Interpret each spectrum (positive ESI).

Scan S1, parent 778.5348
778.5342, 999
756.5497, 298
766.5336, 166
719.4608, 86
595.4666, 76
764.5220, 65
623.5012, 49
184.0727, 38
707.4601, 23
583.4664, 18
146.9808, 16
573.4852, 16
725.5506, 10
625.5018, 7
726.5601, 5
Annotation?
Ion formula probably C42H78NNaO8P+. Likely class: Glycerophospholipids. Observed at 363 s.
Peaks: 146.9808 = C2H5NaO4P+ | 707.4601 = C38H69NaO8P+ (C4H9N lost) | 719.4608 = C39H69NaO8P+ (C3H9N lost) | 764.5220 = C41H76NNaO8P+ (CH2 lost) | 778.5342 = precursor

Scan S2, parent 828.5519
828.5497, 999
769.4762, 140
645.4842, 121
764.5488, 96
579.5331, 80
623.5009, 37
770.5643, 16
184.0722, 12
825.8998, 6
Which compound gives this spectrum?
Likely formula C46H80NO8P ([M+Na]+, ion C46H80NNaO8P+). Likely class: Glycerophospholipids. Observed at 375 s.
Peaks: 769.4762 = C43H71NaO8P+ (C3H9N lost) | 828.5497 = precursor

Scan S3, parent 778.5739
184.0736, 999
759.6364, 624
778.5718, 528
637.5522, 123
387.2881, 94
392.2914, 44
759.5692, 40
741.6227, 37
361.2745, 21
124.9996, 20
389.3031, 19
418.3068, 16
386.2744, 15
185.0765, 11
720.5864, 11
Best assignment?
Ion formula probably C45H81NO7P+. This scan alone may not settle the call. Observed at 442 s.
Peaks: 184.0736 = C5H15NO4P+ | 387.2881 = C25H39O3+ | 392.2914 = C20H43NO4P+ | 778.5718 = precursor

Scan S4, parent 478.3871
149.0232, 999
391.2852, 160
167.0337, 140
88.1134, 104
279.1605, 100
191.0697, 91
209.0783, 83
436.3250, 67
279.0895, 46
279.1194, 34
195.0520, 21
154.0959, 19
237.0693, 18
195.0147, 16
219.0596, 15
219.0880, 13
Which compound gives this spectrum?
Ion formula probably C29H52NO4+. Observed at 475 s.
Peaks: 149.0232 = C8H5O3+ | 167.0337 = C8H7O4+ | 191.0697 = C11H11O3+ | 279.1605 = C16H23O4+ | 391.2852 = C24H39O4+ (C5H13N lost)

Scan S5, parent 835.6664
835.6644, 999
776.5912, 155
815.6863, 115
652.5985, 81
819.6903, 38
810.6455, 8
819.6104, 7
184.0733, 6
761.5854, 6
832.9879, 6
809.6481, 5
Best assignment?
Probably SM 42:2;O2, C47H93N2O6P, as [M+Na]+. Observed at 478 s.
Peaks: 776.5912 = C44H84NNaO6P+ (C3H9N lost) | 835.6644 = precursor

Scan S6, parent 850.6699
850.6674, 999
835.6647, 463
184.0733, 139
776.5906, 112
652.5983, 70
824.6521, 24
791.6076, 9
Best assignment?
Ion formula probably C50H93NO7P+. This scan alone may not settle the call. Observed at 491 s.

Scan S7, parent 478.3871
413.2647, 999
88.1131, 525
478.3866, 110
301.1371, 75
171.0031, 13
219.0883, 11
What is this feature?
Ion formula probably C29H52NO4+. This scan alone may not settle the call. Some main peaks are unassigned, so the spectrum may be mixed. Observed at 503 s.

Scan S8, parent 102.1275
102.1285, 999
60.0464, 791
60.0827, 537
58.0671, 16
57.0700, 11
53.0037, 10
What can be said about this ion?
Ion formula probably C6H16N+. Some main peaks are unassigned, so the spectrum may be mixed. Observed at 505 s.

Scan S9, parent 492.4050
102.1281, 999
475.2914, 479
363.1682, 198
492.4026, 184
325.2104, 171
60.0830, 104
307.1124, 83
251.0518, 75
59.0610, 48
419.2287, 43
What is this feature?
Ion formula C30H54NO4+; adduct and structure open. This scan alone may not settle the call. Observed at 508 s.

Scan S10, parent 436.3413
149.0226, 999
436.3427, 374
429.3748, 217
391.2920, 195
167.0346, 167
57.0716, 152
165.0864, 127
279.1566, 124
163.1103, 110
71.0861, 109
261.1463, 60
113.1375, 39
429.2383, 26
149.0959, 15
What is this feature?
Likely formula C26H42O4 ([M+NH4]+, ion C26H46NO4+). This scan alone may not settle the call. Observed at 510 s.
Possible structures for C26H42O4 [M+NH4]+ (probability): Dinonyl phthalate, CCCCCCCCCOC(=O)c1ccccc1C(=O)OCCCCCCCCC 0.10 | Octyl decyl phthalate, CCCCCCCCCCOC(=O)c1ccccc1C(=O)OCCCCCCCC 0.05 | 1-O-heptyl 2-O-undecyl benzene-1,2-dicarboxylate, CCCCCCCCCCCOC(=O)c1ccccc1C(=O)OCCCCCCC 0.03 | bis(2-ethylheptyl) benzene-1,2-dicarboxylate, CCCCCC(CC)COC(=O)c1ccccc1C(=O)OCC(CC)CCCCC 0.03 | something else 0.79
Peaks: 71.0861 = C5H11+ | 149.0226 = C8H5O3+ | 167.0346 = C8H7O4+ | 436.3427 = precursor

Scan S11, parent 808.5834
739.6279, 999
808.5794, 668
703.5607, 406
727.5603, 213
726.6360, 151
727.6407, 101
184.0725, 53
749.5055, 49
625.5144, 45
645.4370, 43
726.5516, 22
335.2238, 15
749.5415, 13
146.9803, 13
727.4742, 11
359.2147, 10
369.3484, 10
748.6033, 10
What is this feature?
Ion formula probably C44H84NNaO8P+. This ion alone may not settle the call. Observed at 530 s.

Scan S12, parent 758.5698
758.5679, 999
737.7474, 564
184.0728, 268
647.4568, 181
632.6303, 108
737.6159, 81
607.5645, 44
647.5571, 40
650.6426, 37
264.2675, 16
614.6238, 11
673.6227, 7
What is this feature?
Likely formula C42H80NO8P ([M+H]+, ion C42H81NO8P+). Observed at 537 s.

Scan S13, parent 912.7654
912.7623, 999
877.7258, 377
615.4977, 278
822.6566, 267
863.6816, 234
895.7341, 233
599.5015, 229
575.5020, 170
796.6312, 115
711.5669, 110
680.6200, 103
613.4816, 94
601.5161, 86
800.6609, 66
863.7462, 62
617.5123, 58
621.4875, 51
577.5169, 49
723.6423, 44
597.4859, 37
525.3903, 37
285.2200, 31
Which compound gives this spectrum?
Ion formula probably C57H102NO7+. This scan alone may not settle the call. Observed at 553 s.
Peaks: 285.2200 = C20H29O+ | 525.3903 = C34H53O4+ | 575.5020 = C37H67O4+ | 577.5169 = C37H69O4+ | 597.4859 = C39H65O4+ | 599.5015 = C39H67O4+ | 601.5161 = C39H69O4+ | 613.4816 = C39H65O5+ | 615.4977 = C39H67O5+ | 617.5123 = C39H69O5+ | 680.6200 = C42H82NO5+ | 877.7258 = C57H97O6+ (H2O + NH3 lost) | 895.7341 = C57H99O7+ (NH3 lost) | 912.7623 = precursor

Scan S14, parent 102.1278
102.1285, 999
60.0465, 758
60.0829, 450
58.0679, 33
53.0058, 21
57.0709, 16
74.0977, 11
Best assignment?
Ion formula probably C6H16N+. Some main peaks are unassigned, so the spectrum may be mixed. Observed at 554 s.

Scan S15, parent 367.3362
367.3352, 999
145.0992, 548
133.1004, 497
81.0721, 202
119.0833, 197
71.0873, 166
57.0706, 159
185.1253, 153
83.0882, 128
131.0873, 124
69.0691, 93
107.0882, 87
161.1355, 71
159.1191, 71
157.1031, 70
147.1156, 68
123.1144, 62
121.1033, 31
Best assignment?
Ion formula C27H43+; adduct and structure open. Observed at 564 s.

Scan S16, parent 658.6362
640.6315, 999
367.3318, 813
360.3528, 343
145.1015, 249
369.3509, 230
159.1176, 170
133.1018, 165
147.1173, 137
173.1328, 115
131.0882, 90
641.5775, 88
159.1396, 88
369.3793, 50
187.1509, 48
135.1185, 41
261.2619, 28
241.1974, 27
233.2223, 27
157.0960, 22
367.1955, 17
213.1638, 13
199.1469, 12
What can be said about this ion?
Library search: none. No formula scored well. Fragments with one fitting formula: 173.1328 C13H17+, 159.1176 C12H15+, 147.1173 C11H15+, 145.1015 C11H13+, 133.1018 C10H13+. Observed at 565 s.

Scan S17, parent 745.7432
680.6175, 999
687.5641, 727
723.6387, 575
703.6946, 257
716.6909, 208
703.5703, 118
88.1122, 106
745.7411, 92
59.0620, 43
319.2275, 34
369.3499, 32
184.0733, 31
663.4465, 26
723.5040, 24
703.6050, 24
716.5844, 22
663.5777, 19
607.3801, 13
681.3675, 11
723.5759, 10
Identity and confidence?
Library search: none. No formula scored well. Losses from the precursor: C3H6 to 703.6946. Fragments with one fitting formula: 88.1122 C5H14N+. Observed at 566 s.

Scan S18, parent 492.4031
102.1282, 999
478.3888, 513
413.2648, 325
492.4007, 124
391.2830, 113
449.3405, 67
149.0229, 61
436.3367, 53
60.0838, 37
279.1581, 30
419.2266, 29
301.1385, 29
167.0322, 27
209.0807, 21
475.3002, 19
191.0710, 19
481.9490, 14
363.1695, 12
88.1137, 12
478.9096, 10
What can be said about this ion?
Ion formula probably C30H54NO4+. Observed at 571 s.
Peaks: 102.1282 = C6H16N+ | 149.0229 = C8H5O3+ | 391.2830 = C24H39O4+ | 478.3888 = C29H52NO4+ (CH2 lost) | 492.4007 = precursor

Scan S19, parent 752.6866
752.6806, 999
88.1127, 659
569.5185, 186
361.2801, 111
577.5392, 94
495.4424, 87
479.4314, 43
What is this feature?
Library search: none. Candidate ion formulas, none certain: C50H90NO3+ 0.17. Fragments with one fitting formula: 88.1127 C5H14N+. Observed at 583 s.

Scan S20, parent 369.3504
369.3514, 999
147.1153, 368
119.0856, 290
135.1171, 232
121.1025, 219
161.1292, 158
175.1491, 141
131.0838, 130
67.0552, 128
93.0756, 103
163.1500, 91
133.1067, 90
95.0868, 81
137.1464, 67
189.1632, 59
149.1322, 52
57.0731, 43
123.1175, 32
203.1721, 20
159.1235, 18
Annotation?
Ion formula C27H45+; adduct and structure open. This scan alone may not settle the call. Observed at 629 s.

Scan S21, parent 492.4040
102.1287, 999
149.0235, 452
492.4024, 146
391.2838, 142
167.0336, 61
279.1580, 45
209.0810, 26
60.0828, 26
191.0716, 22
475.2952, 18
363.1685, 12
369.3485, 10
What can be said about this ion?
Ion formula probably C30H54NO4+. This spectrum alone may not be enough to confirm it. Observed at 672 s.
Peaks: 149.0235 = C8H5O3+ | 167.0336 = C8H7O4+ | 279.1580 = C16H23O4+ | 391.2838 = C24H39O4+ | 492.4024 = precursor

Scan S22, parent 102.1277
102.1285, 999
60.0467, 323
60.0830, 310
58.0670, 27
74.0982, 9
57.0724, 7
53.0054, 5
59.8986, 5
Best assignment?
Ion formula probably C6H16N+. Observed at 678 s.

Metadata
Species: Homo sapiens
Sample metadata: material: plasma
Data set: Metabolomics Workbench ST000668 - GNPS - Diet manipulation on the lipidome
Accession: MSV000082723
